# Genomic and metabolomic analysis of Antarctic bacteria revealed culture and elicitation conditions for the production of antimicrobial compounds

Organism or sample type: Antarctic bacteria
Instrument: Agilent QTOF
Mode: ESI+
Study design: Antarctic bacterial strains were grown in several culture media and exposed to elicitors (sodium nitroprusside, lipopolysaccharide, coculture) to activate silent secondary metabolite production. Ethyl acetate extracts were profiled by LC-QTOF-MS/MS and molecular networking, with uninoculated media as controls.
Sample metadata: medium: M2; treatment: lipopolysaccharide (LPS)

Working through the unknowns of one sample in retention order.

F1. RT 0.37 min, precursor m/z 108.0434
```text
75.0057|34
68.0442|4
67.0387|16
66.0092|41
64.0183|19 C4H2N+ (loss of C2H4O)
62.0139|14
55.9309|38
53.9929|30
53.0031|32 C3HO+ (loss of C3H5N)
51.0229|76 C4H3+ (loss of C2H3NO)
50.0148|100
```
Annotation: C6H6NO+; most likely C6H5NO as [M+H]+. No structure assigned. A better scan would help confirm this.

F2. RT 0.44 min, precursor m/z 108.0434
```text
80.0440|9
64.0184|30 C4H2N+ (loss of C2H4O)
62.0147|16
55.9340|100
53.0373|11 C4H5+ (loss of C2HNO)
51.0223|35 C4H3+ (loss of C2H3NO)
50.0147|94
```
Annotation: C6H6NO+; most likely C6H5NO as [M+H]+. No structure assigned. A better scan would help confirm this.
Ranked candidates for C6H5NO [M+H]+: Nitrosobenzene, O=Nc1ccccc1 (0.35) | Pyridine-2-carbaldehyde, O=Cc1ccccn1 (0.06) | Pyridine-3-carbaldehyde, O=Cc1cccnc1 (0.04) | not listed (0.55)

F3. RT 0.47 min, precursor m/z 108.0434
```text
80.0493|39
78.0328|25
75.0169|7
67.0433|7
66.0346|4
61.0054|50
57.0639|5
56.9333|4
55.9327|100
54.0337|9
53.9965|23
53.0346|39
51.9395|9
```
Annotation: Ion formula C6H6NO+; adduct and structure open. A better scan would help confirm this. Some main peaks are unassigned, so the spectrum may be mixed.

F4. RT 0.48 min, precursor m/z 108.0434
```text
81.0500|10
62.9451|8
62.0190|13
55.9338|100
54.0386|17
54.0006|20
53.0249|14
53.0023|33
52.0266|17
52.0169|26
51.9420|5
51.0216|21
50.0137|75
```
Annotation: Ion formula C6H6NO+; adduct and structure open. A better scan would help confirm this. Some main peaks are unassigned, so the spectrum may be mixed.

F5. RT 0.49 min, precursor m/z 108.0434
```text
75.0110|4
64.0168|18 C4H2N+ (loss of C2H4O)
62.0124|13
61.0058|23
56.9409|8
55.9333|100
53.9978|41 C2NO+ (loss of C4H6)
52.0172|22 C3H2N+ (loss of C3H4O)
50.0143|43
```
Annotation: C6H6NO+; most likely C6H5NO as [M+H]+. No structure assigned.
Ranked candidates for C6H5NO [M+H]+: Pyridine-3-carbaldehyde, O=Cc1cccnc1 (0.17) | not listed (0.83)

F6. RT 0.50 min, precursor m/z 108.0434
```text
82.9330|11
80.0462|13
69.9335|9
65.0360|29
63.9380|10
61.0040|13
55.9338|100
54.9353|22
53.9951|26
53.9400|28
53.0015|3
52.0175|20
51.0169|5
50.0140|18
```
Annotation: Best ion formula, uncertain: C6H6NO+. A better scan would help confirm this. Some main peaks are unassigned, so the spectrum may be mixed.

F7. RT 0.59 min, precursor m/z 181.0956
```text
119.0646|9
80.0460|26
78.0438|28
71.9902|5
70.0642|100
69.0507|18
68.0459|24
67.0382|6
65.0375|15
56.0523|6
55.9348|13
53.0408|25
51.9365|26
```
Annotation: Ion formula C9H13N2O2+; adduct and structure open. A better scan would help confirm this.

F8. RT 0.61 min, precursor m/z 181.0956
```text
84.0357|5
77.0340|15
71.0668|12
70.0641|100 C4H8N+
68.0498|24 C4H6N+
68.0101|11
64.0155|11
56.0162|17
54.0313|21
52.9361|6
51.9400|9
```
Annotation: Ion formula C9H13N2O2+; adduct and structure open. A better scan would help confirm this.

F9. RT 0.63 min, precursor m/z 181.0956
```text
71.0661|7
70.0656|100 C4H8N+
68.0470|4
67.0379|16
65.0377|10 C5H5+
57.0505|13
56.9623|30
55.9351|13
```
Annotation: Ion formula C9H13N2O2+; adduct and structure open. A better scan would help confirm this.

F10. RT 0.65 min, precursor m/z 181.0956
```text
104.0456|10
85.0368|9
83.0363|5
77.0372|4
71.0693|9
70.0641|100 C4H8N+
57.0534|4
56.0135|3
55.0551|9 C4H7+
53.0370|48 C4H5+
51.0216|3
```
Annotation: Ion formula C9H13N2O2+; adduct and structure open. A better scan would help confirm this.

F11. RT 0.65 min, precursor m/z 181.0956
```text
91.0521|27
82.0687|5
80.0505|27 C5H6N+
70.0639|100 C4H8N+
68.0493|33 C4H6N+
67.0413|42
64.9681|25
58.9763|32
57.0568|59
56.0521|11
55.0524|15 C4H7+
51.0218|38 C4H3+
```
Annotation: Best ion formula, uncertain: C9H13N2O2+. A better scan would help confirm this.

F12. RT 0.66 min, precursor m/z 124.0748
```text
80.0474|82
67.9331|41
67.0543|76 C5H7+ (loss of C2H3NO)
63.0250|14
57.9344|35
56.0637|4
55.9336|22
53.9370|23
53.0372|100 C4H5+ (loss of C3H5NO)
52.0368|22
52.0291|64
51.9396|72
51.0219|82 C4H3+ (loss of C3H7NO)
```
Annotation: Best ion formula, uncertain: C7H10NO+.

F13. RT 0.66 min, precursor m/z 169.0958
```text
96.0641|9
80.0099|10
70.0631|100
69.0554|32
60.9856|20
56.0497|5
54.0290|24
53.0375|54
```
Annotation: Ion formula C8H13N2O2+; adduct and structure open. A better scan would help confirm this. Some main peaks are unassigned, so the spectrum may be mixed.

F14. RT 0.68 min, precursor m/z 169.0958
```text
113.0365|40
92.0442|21
70.0654|100 C4H8N+ (loss of C4H5NO2)
68.0480|56 C4H6N+
63.0235|13 C5H3+
57.9422|3
56.9624|30
54.0340|25 C3H4N+
53.0347|22
```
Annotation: Best ion formula, uncertain: C8H13N2O2+.

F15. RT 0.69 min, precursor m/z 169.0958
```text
110.8949|25
89.0365|17
80.0488|8 C5H6N+ (loss of C3H7NO2)
76.0279|48
70.0641|100 C4H8N+ (loss of C4H5NO2)
68.0501|30 C4H6N+
64.9741|16
56.9643|11
56.0118|48 C2H2NO+
55.0164|71 C3H3O+
51.9395|13
```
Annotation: C8H13N2O2+; most likely C8H12N2O2 as [M+H]+. No structure assigned.

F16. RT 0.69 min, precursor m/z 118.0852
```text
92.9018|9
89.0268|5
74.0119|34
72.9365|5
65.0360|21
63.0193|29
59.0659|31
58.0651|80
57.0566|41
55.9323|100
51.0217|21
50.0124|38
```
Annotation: Ion formula C5H12NO2+; adduct and structure open. A better scan would help confirm this. Some main peaks are unassigned, so the spectrum may be mixed.

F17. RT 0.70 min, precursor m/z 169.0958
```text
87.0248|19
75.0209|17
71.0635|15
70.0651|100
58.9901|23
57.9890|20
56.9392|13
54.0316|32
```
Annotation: C8H13N2O2+; most likely C8H12N2O2 as [M+H]+. No structure assigned. Some main peaks are unassigned, so the spectrum may be mixed.

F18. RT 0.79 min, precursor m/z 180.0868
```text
137.0485|37
110.0328|15
94.0114|22
83.0587|18 C4H7N2+ (loss of C3H3N3O)
82.0373|19
80.0487|24 C5H6N+
80.0224|26 C3H2N3+
72.9322|20
69.0061|15
68.0327|48
67.0290|59 C3H3N2+
66.0204|100
65.0119|21 C3HN2+
57.0437|33 C2H5N2+
54.0208|38
53.0389|28 C4H5+
53.0121|76 C2HN2+
51.0227|37 C4H3+
```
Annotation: C7H10N5O+; most likely C7H9N5O as [M+H]+. No structure assigned.
Ranked candidates for C7H9N5O [M+H]+: CN(C)c1nc2nc[nH]c2c(=O)[nH]1 (0.15) | not listed (0.85)

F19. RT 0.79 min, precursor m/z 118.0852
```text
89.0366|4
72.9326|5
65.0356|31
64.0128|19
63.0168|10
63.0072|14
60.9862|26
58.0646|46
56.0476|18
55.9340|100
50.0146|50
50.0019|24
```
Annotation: Ion formula C5H12NO2+; adduct and structure open. Some main peaks are unassigned, so the spectrum may be mixed.

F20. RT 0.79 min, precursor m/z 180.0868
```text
137.0446|10 C5H5N4O+ (loss of C2H5N)
109.0242|24
92.0208|11
89.0364|17
83.0475|16
81.0447|14 C4H5N2+ (loss of C3H5N3O)
80.0229|29 C3H2N3+
69.0325|26 C4H5O+
68.0320|11
67.0269|20
66.0212|51
65.0126|9 C3HN2+
62.0142|23
55.9349|8
55.0267|16
54.0200|57
53.0133|100 C2HN2+
52.0168|8 C3H2N+
```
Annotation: C7H10N5O+; most likely C7H9N5O as [M+H]+. No structure assigned.
Ranked candidates for C7H9N5O [M+H]+: CN(C)c1nc2nc[nH]c2c(=O)[nH]1 (0.17) | 1-methyl-2-(methylamino)-7H-purin-6-one, CNc1nc2nc[nH]c2c(=O)n1C (0.07) | Cn1cnc2c1c(O)nc(=N)n2C (0.06) | not listed (0.70)

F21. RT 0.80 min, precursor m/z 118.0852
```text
89.0364|12
75.0180|5
74.0133|28
63.0232|10
58.0642|100 C3H8N+ (loss of C2H4O2)
55.9360|3
52.0301|12
50.0138|17
```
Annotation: Best ion formula, uncertain: C5H12NO2+. Likely class: Carboxylic acids and derivatives.

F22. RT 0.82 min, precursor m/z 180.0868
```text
135.8974|13
122.0601|12
106.0011|5
80.0211|10
79.9995|18
77.0356|2
75.0202|25
71.0865|6
69.0327|13
69.0067|19 C2HN2O+
67.0277|63 C3H3N2+
66.0200|16
56.0339|29
55.0280|37 C2H3N2+
54.0193|100
53.0250|49
53.0122|95 C2HN2+
```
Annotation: C7H10N5O+; most likely C7H9N5O as [M+H]+. No structure assigned.
Ranked candidates: 7-Ethyl-guanine, CC[n+]1c[nH]c2nc(N)[nH]c(=O)c21 as [M+H]+ (0.12) | CN(C)c1nc2nc[nH]c2c(=O)[nH]1 as [M+H]+ (0.10) | N2-Ethyl-guanine, CCNc1nc2nc[nH]c2c(=O)[nH]1 as [M+H]+ (0.03) | 2-amino-9-ethyl-1,7-dihydropurin-9-ium-6-one, CC[n+]1c[nH]c2c(=O)[nH]c(N)nc21 as [M+H]+ (0.03) | not listed (0.72)

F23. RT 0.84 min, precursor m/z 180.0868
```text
119.0307|23
82.0379|14
80.0467|20
80.0233|32 C3H2N3+
77.0369|32
72.9326|10
70.0120|9
69.0297|30
69.0079|18 C2HN2O+
67.0366|32
67.0271|28
66.0202|46
65.0098|12
60.9901|11
56.0349|16
55.9359|12
54.0206|39
53.0138|100 C2HN2+
```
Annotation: C7H10N5O+; most likely C7H9N5O as [M+H]+. No structure assigned. A better scan would help confirm this.
Ranked candidates: 7-Ethyl-guanine, CC[n+]1c[nH]c2nc(N)[nH]c(=O)c21 as [M+H]+ (0.11) | CN(C)c1nc2nc[nH]c2c(=O)[nH]1 as [M+H]+ (0.09) | N2-Ethyl-guanine, CCNc1nc2nc[nH]c2c(=O)[nH]1 as [M+H]+ (0.03) | 2-amino-9-ethyl-1,7-dihydropurin-9-ium-6-one, CC[n+]1c[nH]c2c(=O)[nH]c(N)nc21 as [M+H]+ (0.03) | not listed (0.74)

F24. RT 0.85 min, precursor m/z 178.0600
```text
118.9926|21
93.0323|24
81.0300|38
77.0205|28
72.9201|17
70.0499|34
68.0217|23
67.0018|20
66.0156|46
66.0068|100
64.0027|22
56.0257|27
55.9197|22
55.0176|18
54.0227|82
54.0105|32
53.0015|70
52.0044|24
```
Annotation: Best ion formula, uncertain: C8H8N3O2+. A better scan would help confirm this.

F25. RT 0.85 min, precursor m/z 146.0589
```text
90.0251|4
89.0161|7
77.0209|12
76.0167|3
75.0014|10
73.9991|11
66.0262|4
65.0240|20
63.0082|10
57.9198|2
54.0243|3
52.0178|5 C3H2N+ (loss of C6H6O)
51.0112|100
50.0039|12 C3N+ (loss of C6H8O)
```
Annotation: Best ion formula, uncertain: C9H8NO+.
